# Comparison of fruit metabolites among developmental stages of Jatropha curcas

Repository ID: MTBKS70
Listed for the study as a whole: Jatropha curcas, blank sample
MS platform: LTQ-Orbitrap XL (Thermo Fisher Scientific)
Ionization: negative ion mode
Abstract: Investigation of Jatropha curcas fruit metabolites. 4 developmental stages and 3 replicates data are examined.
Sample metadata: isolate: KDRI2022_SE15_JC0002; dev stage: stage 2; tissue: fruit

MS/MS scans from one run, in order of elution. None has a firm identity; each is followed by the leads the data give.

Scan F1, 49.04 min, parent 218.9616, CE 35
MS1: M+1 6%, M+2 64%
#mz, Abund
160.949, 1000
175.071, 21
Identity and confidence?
Ion formula C8H5Cl2O3-; adduct and structure open. A better scan would help confirm this. Much of the strong signal is not assigned to this ion.

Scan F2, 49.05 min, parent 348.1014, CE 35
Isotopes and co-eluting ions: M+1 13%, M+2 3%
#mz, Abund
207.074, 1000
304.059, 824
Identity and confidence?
Tentatively Ampicillin, CC1(C)SC2C(NC(=O)C(N)c3ccccc3)C(=O)N2C1C(=O)O or a related isomer (C16H19N3O4S, [M-H]-). A better scan would help confirm this. (p = 0.56).
Chance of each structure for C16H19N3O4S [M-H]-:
- 0.56 Ampicillin, CC1(C)SC2C(NC(=O)C(N)c3ccccc3)C(=O)N2C1C(=O)O
- 0.06 CC1(C)SC2CN(NC(=O)Cc3ccccc3)C(=O)N2C1C(=O)O
- 0.06 Penicillin T, CC1(C)SC2C(NC(=O)Cc3ccc(N)cc3)C(=O)N2C1C(=O)O
- 0.04 cephradine, CC1=C(C(=O)O)N2C(=O)C(NC(=O)C(N)C3=CCC=CC3)C2SC1
- 0.28 none of these

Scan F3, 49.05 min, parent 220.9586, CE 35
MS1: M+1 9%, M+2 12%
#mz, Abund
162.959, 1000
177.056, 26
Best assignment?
Ion formula C8H5Cl2O3-; adduct and structure open. The selected precursor is its M+2 isotope peak.

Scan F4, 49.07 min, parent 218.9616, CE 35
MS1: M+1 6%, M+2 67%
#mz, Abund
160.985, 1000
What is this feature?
Best ion formula, uncertain: C8H5Cl2O3-. Much of the strong signal is not assigned to this ion.

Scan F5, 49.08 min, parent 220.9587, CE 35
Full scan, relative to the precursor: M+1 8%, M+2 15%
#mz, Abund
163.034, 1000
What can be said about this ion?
Best ion formula, uncertain: C8H5Cl2O3-. The selected precursor is its M+2 isotope peak.

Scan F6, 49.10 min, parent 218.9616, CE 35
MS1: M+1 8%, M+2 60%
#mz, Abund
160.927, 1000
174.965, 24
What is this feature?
Best ion formula, uncertain: C8H5Cl2O3-. A better scan would help confirm this. Much of the strong signal is not assigned to this ion.

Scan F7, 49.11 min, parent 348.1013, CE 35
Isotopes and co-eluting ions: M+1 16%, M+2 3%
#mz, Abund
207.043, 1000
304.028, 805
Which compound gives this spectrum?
Tentatively Ampicillin, CC1(C)SC2C(NC(=O)C(N)c3ccccc3)C(=O)N2C1C(=O)O or a related isomer (C16H19N3O4S, [M-H]-). A better scan would help confirm this. (p = 0.68).
Chance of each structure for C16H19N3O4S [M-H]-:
- 0.68 Ampicillin, CC1(C)SC2C(NC(=O)C(N)c3ccccc3)C(=O)N2C1C(=O)O
- 0.03 Penicillin T, CC1(C)SC2C(NC(=O)Cc3ccc(N)cc3)C(=O)N2C1C(=O)O
- 0.29 none of these

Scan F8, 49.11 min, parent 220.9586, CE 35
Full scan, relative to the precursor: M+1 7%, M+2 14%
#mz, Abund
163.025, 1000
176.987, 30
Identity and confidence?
Best ion formula, uncertain: C8H5Cl2O3-. The selected precursor is its M+2 isotope peak.
